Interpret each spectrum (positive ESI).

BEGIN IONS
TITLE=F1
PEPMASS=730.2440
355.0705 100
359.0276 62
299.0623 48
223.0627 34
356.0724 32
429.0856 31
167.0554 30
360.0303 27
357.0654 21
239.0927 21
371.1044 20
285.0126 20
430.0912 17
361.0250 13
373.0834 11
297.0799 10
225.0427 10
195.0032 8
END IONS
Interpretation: Reads as siloxane background ion. Confidence 0.95. RT 518 s.

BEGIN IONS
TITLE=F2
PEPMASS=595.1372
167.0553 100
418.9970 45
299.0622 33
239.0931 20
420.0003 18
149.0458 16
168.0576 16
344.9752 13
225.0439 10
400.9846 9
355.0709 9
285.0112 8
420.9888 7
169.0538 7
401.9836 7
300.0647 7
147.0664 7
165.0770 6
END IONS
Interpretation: Reads as siloxane background ion. Confidence 0.95. RT 519 s.

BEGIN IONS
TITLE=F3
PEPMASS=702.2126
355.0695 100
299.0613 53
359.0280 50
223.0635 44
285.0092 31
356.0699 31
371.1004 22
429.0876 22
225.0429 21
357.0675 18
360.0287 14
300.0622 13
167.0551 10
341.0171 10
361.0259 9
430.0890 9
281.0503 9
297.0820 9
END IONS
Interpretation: Reads as siloxane background ion. Confidence 0.95. RT 519 s.

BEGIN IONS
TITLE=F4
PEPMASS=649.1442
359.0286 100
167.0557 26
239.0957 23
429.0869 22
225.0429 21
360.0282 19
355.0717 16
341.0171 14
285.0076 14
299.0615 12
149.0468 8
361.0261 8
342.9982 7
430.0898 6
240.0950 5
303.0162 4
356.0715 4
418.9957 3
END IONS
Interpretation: Reads as siloxane background ion. Confidence 0.95. RT 519 s.

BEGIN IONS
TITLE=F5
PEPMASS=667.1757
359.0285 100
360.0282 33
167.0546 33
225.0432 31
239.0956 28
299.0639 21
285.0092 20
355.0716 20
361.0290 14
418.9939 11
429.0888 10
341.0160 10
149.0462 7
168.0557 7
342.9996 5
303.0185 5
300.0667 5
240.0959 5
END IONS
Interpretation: Reads as siloxane background ion. Confidence 0.95. RT 521 s.

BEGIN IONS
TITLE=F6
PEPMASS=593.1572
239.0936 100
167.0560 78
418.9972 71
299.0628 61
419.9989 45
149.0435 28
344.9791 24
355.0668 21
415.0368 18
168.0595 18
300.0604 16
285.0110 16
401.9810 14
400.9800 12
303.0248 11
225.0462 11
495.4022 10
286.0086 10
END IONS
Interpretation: Reads as siloxane background ion. Confidence 0.95. RT 524 s.

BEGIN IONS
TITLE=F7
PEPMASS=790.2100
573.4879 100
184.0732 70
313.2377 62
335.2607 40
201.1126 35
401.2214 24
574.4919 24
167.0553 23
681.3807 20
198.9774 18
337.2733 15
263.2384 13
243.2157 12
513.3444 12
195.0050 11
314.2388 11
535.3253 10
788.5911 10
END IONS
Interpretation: No annotation. RT 526 s.

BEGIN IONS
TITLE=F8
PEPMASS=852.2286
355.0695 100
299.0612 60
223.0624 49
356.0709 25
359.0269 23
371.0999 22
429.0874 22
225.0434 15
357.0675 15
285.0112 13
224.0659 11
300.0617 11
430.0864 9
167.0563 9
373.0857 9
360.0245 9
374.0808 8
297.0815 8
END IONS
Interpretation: Reads as siloxane background ion. Confidence 0.95. RT 527 s.

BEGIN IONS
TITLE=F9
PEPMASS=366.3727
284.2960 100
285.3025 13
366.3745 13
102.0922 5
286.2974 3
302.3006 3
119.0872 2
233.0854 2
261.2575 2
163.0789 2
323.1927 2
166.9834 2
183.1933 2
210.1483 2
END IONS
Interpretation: Composition C24H48NO+; not identified further. This scan alone may not settle the call. Confidence 0.95. RT 528 s.
Structure candidates for C24H47NO [M+H]+, most likely first: N-cyclohexyloctadecanamide, CCCCCCCCCCCCCCCCCC(=O)NC1CCCCC1, p=10%; N-(3-ethylcyclobutyl)octadecanamide, CCCCCCCCCCCCCCCCCC(=O)NC1CC(CC)C1, p=3%; other, p=87%

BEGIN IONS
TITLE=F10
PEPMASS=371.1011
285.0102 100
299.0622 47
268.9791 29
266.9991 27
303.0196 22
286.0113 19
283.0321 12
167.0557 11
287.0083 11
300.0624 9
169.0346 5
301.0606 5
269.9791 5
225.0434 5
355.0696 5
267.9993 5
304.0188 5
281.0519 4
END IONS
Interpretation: Reads as siloxane background ion. Confidence 0.95. RT 532 s.

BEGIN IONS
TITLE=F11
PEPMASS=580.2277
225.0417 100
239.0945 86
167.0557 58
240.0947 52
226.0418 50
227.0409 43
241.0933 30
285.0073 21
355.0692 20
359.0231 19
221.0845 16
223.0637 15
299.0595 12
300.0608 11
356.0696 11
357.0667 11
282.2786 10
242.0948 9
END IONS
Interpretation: Reads as siloxane background ion. Confidence 0.95. RT 532 s.

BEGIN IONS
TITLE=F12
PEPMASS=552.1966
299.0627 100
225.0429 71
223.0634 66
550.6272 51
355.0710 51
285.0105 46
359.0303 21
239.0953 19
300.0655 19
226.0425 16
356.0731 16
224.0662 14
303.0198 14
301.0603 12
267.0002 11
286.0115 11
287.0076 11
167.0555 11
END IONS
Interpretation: Reads as siloxane background ion. Confidence 0.95. RT 532 s.

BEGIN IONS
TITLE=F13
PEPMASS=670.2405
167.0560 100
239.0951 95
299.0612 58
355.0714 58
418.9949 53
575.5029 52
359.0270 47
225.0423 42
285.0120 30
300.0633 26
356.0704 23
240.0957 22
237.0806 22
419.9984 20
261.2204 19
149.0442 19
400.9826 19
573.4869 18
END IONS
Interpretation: Reads as siloxane background ion. Confidence 0.95. RT 533 s.

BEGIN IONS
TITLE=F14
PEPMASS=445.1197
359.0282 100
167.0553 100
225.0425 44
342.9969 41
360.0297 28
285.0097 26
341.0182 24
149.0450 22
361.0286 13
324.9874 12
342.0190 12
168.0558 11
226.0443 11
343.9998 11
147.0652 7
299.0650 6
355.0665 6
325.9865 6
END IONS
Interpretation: Reads as siloxane background ion. Confidence 0.95. RT 533 s.

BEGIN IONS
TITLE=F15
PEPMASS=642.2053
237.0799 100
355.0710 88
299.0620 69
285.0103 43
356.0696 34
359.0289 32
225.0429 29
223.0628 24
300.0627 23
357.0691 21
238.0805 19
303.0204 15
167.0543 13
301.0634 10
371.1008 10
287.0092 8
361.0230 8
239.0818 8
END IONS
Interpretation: Reads as siloxane background ion. Confidence 0.95. RT 535 s.

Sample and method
Acquired on: maXis
Study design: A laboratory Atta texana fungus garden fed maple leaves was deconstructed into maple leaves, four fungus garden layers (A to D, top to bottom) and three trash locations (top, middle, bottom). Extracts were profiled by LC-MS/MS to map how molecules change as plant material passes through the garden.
This injection: method: C18 reversed phase LC, maXis Q-TOF, ESI positive; run type: blank
Project: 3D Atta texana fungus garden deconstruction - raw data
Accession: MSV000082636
